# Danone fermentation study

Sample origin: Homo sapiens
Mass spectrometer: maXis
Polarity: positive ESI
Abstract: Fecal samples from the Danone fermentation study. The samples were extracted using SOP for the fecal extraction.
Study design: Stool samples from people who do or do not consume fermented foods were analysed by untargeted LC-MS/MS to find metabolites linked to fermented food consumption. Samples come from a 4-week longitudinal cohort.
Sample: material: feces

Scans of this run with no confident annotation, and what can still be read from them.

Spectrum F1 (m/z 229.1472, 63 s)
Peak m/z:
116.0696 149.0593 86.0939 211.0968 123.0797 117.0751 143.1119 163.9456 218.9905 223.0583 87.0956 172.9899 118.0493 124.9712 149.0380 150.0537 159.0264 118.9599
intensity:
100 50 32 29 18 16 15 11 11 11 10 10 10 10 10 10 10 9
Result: Formula: undetermined. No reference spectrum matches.

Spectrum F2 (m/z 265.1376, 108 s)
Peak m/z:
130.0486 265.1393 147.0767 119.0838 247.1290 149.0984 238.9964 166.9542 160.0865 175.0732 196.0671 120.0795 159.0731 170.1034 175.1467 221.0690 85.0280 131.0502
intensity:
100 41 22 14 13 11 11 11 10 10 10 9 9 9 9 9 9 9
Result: Fragments with one fitting formula: 85.0280 C4H5O2+. Formula: undetermined. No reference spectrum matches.

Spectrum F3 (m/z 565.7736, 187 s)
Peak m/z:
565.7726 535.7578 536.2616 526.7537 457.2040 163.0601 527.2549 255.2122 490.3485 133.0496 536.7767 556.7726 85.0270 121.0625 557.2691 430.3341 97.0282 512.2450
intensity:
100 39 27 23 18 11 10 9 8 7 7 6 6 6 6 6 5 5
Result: Fragments with one fitting formula: 97.0282 C5H5O2+. Formula: undetermined. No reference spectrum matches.

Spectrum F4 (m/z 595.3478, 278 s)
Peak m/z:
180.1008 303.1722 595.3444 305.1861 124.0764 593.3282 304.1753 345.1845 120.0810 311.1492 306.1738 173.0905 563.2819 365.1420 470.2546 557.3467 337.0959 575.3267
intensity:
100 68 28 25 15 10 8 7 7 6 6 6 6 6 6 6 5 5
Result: Best ion formula, uncertain: C33H47N4O6+. Likely class: Tetrapyrroles and derivatives. (p = 0.53).
Peak formulas, by exact mass: 120.0810 C8H10N+; 173.0905 C7H13N2O3+; 180.1008 C10H14NO2+; 303.1722 C22H23O+; 311.1492 C17H19N4O2+; 345.1845 C24H25O2+; 595.3444 C33H47N4O6+ precursor

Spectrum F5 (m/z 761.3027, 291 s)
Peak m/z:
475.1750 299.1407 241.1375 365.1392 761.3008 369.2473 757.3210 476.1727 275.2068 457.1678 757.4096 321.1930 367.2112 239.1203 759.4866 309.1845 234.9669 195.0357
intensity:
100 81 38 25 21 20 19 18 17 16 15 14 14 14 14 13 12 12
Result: Ion C39H45N4O12+, likely [M+H]+ of C39H44N4O12; structure open. (p = 0.78).
Peak formulas, by exact mass: 241.1375 C8H21N2O6+; 275.2068 C12H27N4O3+; 309.1845 C21H25O2+; 321.1930 C18H27NO4+•; 457.1678 C21H29O11+; 475.1750 C29H23N4O3+; 761.3008 C39H45N4O12+ precursor
Structure candidates for C39H44N4O12 [M+H]+, most likely first: Bilirubin glucuronide, C=CC1=C(C)C(=Cc2[nH]c(Cc3[nH]c(C=C4NC(=O)C(C)=C4C=C)c(C)c3CCC(=O)O)c(CCC(=O)OC3OC(C(=O)O)C(O)C(O)C3O)c2C)NC1=O: 22%; mono(glucosyluronic acid)bilirubin, C=CC1=C(C)C(=Cc2[nH]c(Cc3[nH]c(C=C4NC(=O)C(C)=C4C=C)c(C)c3CCC(=O)OC3OC(C(=O)O)C(O)C(O)C3O)c(CCC(=O)O)c2C)NC1=O: 8%; C=CC1=C(C)C(=CC2=NC(Cc3[nH]c(C=C4NC(=O)C(C)=C4C=C)c(C)c3CCC(=O)OC3OC(C(=O)O)C(O)C(O)C3O)C(CCC(=O)O)=C2C)NC1=O: 7%; C=CC1=C(C)C(=Cc2[nH]c(Cc3[nH]c(C=C4NC(=O)C(C)=C4C=C)c(C)c3CCC(=O)O)c(CCC(=O)OC3C(O)OC(C(=O)O)C(O)C3O)c2C)NC1=O: 7%; something else: 56%

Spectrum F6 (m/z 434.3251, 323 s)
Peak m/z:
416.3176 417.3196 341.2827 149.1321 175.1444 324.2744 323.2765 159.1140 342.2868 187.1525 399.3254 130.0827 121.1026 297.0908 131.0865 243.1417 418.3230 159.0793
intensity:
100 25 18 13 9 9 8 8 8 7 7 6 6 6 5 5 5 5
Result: Best ion formula, uncertain: C26H44NO4+.

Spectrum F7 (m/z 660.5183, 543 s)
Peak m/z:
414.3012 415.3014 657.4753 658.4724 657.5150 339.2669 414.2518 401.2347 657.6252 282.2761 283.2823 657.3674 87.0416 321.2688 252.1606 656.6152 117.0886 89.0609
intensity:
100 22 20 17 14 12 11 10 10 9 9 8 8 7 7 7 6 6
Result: Best ion formula, uncertain: C40H70NO6+.

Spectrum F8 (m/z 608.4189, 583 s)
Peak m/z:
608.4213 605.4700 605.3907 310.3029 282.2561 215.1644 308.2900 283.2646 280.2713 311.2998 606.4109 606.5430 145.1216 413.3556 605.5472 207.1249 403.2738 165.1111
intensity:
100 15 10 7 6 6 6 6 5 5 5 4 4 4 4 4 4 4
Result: Fragments with one fitting formula: 145.1216 C8H17O2+. Formula: undetermined. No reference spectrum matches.

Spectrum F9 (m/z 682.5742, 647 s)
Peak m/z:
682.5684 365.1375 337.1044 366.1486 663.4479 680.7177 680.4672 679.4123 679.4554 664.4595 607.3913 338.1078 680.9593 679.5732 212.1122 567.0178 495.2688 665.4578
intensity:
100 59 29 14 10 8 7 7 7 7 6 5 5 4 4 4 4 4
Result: Ranked ion formulas (unconfirmed): C37H81NO7P+ 0.09. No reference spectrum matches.

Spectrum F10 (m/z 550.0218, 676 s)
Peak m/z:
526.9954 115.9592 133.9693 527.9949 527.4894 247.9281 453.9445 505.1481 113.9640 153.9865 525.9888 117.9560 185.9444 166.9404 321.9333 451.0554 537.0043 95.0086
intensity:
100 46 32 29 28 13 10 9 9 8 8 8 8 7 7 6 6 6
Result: Reads as inorganic or metal-containing ion. (p = 0.65)
